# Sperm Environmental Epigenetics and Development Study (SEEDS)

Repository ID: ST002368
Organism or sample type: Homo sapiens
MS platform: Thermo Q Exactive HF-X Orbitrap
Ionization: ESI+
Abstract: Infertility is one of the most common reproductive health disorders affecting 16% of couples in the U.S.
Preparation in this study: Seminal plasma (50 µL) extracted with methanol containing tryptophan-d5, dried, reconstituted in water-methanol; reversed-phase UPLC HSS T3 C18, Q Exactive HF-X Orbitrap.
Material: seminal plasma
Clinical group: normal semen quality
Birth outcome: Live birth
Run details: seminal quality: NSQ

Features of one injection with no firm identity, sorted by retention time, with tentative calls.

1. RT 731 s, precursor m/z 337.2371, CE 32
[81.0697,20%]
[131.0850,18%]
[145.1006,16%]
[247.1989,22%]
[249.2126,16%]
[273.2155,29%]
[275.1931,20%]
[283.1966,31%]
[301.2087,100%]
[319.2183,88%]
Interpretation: C20H33O4+; most likely C20H32O4 as [M+H]+. No structure assigned. Much of the strong signal is not assigned to this ion. The spectrum may be mixed.

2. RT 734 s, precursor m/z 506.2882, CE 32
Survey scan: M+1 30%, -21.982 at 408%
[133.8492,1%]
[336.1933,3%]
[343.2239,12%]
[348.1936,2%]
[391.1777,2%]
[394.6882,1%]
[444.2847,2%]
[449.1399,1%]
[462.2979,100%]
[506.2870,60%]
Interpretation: C29H41NNaO5+; most likely C29H41NO5 as [M+Na]+. No structure assigned. Another ion of the same compound would help confirm this. Estimated probability 0.84.
Peak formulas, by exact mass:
343.2239 = C20H32NaO3+
462.2979 = C28H41NNaO3+ (CO2 lost)
506.2870 = C29H41NNaO5+ (precursor)

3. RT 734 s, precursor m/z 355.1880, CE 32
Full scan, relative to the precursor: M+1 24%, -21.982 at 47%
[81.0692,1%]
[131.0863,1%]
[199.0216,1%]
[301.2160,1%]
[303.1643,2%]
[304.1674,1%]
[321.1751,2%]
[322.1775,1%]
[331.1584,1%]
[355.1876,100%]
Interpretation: Best ion formula, uncertain: C20H28NaO4+. A better scan would help confirm this.

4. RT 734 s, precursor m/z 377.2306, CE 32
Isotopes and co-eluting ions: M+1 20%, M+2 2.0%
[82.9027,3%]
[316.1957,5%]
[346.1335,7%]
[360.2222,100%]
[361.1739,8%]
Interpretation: Ion formula C20H34NaO5+; adduct and structure open. A better scan would help confirm this. Much of the strong signal is not assigned to this ion.

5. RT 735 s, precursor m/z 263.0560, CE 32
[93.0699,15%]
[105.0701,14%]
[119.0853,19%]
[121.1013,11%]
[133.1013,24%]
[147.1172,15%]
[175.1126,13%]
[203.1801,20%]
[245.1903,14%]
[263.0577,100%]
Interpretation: Likely inorganic or metal-containing ion. A better scan would help confirm this. Estimated probability 0.78. The spectrum may be mixed.

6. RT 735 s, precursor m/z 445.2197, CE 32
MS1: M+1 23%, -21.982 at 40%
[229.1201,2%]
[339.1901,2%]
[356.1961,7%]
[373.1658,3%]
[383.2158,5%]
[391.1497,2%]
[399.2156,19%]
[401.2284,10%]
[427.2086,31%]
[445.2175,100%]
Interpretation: C23H34NaO7+; most likely C23H34O7 as [M+Na]+. No structure assigned. Estimated probability 0.90.
Peak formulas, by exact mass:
229.1201 = C13H18NaO2+
356.1961 = C20H29NaO4+•
399.2156 = C22H32NaO5+ (CH2O2 lost)
427.2086 = C23H32NaO6+ (H2O lost)
445.2175 = C23H34NaO7+ (precursor)

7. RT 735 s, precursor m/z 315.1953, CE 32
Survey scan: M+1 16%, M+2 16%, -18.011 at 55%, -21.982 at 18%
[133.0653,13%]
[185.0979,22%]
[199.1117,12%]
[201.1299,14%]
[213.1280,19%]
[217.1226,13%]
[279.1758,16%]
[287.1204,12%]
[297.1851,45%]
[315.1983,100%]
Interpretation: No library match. No formula scored well. Precursor loses H2O to 297.1851.

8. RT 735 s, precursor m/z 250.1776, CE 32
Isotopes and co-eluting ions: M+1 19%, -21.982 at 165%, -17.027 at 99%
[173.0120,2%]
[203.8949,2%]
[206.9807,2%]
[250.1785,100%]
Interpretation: Ion formula C13H25NNaO2+; adduct and structure open. Another ion of the same compound would help confirm this.
